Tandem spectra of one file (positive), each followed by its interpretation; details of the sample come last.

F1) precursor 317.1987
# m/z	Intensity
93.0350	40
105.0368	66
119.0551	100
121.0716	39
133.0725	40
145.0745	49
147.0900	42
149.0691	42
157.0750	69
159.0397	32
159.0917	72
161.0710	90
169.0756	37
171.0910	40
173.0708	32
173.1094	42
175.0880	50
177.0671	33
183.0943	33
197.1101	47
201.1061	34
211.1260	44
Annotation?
Low-mass fragments fit 171.0910 C11H11N2+, 159.0917 C10H11N2+. Commonly read as 159.0917 (tryptophan immonium), though other structures fit. Formula: undetermined. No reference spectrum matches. It comes off at 0.7 min.

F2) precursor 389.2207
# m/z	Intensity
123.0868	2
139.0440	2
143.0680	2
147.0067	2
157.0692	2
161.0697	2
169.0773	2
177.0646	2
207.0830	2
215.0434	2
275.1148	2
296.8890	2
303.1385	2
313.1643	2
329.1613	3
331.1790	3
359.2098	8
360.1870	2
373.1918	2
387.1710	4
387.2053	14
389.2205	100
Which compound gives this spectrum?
Tentative composition C23H30N2NaO2+. It comes off at 3.1 min.

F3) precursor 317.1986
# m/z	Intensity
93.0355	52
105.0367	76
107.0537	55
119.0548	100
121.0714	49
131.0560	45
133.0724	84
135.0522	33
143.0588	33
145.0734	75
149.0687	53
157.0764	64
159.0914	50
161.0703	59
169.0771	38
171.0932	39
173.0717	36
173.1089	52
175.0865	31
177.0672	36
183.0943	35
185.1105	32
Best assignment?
Low-mass fragments fit 159.0914 C10H11N2+, 157.0764 C10H9N2+. Commonly read as 159.0914 (tryptophan immonium), though other structures fit. Formula: undetermined. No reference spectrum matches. It comes off at 1.8 min.

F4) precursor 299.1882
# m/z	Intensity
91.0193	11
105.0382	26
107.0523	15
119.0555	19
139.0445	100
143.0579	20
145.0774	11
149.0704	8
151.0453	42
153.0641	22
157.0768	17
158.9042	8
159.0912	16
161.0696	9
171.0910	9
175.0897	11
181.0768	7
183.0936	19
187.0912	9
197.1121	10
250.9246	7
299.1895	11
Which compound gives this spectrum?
Formula: undetermined. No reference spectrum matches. It comes off at 2.2 min.

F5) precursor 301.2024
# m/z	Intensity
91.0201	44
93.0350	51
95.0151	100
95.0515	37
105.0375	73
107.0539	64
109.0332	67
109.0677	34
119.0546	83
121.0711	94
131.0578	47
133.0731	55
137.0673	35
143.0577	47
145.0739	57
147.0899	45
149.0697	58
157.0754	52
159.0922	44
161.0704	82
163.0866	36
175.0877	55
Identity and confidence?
Low-mass fragments fit 159.0922 C10H11N2+, 157.0754 C10H9N2+. Commonly read as 159.0922 (tryptophan immonium), though other structures fit. Formula: undetermined. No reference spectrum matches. It comes off at 3.3 min.

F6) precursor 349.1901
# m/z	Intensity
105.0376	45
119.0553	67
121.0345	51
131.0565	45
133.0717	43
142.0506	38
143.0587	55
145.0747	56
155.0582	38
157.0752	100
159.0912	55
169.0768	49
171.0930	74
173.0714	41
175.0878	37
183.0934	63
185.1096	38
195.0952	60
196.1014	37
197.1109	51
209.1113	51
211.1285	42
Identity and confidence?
Low-mass fragments fit 159.0912 C10H11N2+. Commonly read as 159.0912 (tryptophan immonium), though other structures fit. Formula: undetermined. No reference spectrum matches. It comes off at 2.5 min.

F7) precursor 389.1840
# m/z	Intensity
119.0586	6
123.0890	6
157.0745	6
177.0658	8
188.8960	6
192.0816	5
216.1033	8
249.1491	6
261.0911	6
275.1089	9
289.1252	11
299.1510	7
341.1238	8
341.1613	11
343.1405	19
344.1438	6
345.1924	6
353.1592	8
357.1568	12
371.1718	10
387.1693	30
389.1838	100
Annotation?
Losses from the precursor: H2O to 371.1718, CH4O to 357.1568, CO2 to 345.1924, C2H6O to 343.1405. Formula: undetermined. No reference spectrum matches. It comes off at 0.9 min.

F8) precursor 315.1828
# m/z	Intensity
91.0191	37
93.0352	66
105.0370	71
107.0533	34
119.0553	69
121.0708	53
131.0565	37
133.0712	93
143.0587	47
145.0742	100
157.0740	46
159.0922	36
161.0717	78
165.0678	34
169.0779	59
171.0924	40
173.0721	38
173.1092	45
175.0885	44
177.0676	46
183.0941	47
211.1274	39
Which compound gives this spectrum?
Low-mass fragments fit 159.0922 C10H11N2+. Commonly read as 159.0922 (tryptophan immonium), though other structures fit. Formula: undetermined. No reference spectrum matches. It comes off at 1.8 min.

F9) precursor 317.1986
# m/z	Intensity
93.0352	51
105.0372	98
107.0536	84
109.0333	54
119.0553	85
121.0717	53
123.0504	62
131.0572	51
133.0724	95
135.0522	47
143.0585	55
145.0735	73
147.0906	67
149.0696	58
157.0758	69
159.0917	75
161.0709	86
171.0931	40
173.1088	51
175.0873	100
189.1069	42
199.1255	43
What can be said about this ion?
Low-mass fragments fit 159.0917 C10H11N2+, 157.0758 C10H9N2+. Commonly read as 159.0917 (tryptophan immonium), though other structures fit. Formula: undetermined. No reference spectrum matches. It comes off at 3.2 min.

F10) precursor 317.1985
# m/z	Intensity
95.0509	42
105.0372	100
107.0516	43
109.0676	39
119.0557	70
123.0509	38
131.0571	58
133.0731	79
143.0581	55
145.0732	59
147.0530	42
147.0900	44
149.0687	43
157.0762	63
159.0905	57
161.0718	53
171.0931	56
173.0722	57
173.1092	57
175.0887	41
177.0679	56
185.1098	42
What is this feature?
Low-mass fragments fit 157.0762 C10H9N2+. Formula: undetermined. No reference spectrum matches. It comes off at 2.7 min.

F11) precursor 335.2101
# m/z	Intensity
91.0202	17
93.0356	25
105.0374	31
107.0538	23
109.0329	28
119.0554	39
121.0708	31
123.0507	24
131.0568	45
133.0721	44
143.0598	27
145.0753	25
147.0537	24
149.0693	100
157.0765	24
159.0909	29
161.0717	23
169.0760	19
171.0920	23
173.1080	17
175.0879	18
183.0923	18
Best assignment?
Low-mass fragments fit 171.0920 C11H11N2+, 157.0765 C10H9N2+, 143.0598 C9H7N2+. Formula: undetermined. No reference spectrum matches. It comes off at 3.6 min.

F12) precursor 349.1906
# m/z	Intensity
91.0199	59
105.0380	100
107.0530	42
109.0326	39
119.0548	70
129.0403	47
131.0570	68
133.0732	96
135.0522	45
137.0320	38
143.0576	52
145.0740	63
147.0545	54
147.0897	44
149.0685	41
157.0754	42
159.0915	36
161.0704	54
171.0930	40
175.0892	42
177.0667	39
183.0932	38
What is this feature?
Low-mass fragments fit 159.0915 C10H11N2+, 157.0754 C10H9N2+. Commonly read as 159.0915 (tryptophan immonium), though other structures fit. Formula: undetermined. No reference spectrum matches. It comes off at 3.0 min.

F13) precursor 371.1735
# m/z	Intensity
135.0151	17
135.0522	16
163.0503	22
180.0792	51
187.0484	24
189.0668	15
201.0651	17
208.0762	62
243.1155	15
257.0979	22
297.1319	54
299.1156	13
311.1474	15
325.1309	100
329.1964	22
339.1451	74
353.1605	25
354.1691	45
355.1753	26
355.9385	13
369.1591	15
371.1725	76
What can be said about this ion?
Losses from the precursor: C2H6O to 325.1309. Formula: undetermined. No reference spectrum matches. It comes off at 3.0 min.

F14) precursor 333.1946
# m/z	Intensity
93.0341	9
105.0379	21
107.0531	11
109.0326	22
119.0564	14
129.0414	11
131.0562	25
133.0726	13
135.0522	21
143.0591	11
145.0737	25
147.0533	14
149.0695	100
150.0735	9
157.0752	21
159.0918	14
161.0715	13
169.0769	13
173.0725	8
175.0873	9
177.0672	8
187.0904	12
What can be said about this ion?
Low-mass fragments fit 159.0918 C10H11N2+, 93.0341 C6H5O+. Formula: undetermined. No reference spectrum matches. It comes off at 2.9 min.

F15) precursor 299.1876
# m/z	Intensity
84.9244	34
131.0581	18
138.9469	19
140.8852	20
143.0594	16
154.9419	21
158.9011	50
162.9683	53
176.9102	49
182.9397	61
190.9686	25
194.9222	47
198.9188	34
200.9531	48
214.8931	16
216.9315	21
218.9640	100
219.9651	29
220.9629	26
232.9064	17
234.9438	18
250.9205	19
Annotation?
Reads as inorganic or metal-containing ion. (p = 0.80). It comes off at 0.2 min.

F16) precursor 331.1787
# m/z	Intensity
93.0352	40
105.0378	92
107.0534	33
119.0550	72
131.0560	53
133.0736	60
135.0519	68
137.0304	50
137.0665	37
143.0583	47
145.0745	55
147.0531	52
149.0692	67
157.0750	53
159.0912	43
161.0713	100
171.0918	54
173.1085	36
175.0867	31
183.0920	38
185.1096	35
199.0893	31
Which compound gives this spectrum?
Low-mass fragments fit 171.0918 C11H11N2+, 159.0912 C10H11N2+. Commonly read as 159.0912 (tryptophan immonium), though other structures fit. Formula: undetermined. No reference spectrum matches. It comes off at 3.0 min.

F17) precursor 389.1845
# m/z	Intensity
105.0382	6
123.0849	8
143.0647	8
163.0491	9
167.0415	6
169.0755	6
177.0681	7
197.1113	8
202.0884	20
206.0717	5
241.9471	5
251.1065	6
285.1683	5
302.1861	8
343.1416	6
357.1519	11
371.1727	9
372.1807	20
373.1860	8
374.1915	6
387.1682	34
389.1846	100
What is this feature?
Losses from the precursor: H2O to 371.1727, C2H6O to 343.1416. Formula: undetermined. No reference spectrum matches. It comes off at 0.6 min.

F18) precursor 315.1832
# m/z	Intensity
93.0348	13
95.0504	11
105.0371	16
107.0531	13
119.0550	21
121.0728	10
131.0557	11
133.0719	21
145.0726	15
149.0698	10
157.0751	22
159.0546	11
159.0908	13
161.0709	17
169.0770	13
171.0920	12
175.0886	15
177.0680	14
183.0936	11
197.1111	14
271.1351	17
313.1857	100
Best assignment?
Low-mass fragments fit 171.0920 C11H11N2+. Formula: undetermined. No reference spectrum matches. It comes off at 2.5 min.

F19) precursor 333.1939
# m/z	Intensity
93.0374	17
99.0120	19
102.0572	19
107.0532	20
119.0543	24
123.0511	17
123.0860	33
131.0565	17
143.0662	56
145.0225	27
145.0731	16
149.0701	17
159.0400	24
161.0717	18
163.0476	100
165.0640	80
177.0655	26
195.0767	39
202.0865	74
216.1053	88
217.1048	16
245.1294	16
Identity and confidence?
Formula: undetermined. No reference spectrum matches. It comes off at 0.6 min.

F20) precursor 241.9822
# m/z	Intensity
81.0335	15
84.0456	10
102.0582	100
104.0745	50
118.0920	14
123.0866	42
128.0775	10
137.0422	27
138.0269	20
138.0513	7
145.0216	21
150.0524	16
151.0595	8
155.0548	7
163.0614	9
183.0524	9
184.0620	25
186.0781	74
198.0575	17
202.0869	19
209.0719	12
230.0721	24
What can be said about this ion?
Reads as inorganic or metal-containing ion. This scan alone may not settle the call. (p = 0.78). It comes off at 0.2 min.

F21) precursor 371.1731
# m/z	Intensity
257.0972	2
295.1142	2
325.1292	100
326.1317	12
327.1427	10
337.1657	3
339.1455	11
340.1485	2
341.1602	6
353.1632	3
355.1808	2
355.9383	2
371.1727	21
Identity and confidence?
Losses from the precursor: CH4O to 339.1455. Tentative formulas, best first: C19H23N4O4+, score 0.30. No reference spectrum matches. It comes off at 2.5 min.

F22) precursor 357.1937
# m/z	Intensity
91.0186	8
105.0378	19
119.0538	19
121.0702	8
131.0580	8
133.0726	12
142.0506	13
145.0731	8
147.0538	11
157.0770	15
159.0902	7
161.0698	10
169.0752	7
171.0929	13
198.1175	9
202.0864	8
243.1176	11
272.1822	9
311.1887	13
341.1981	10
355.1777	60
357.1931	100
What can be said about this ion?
Losses from the precursor: CH2O2 to 311.1887. Formula: undetermined. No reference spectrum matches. It comes off at 3.5 min.

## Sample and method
MS platform: maXis
Method: C18 reverse phase, ESI positive, maXis
Run type: blank
Study: Sarcophyton coral samples from Palau
Repository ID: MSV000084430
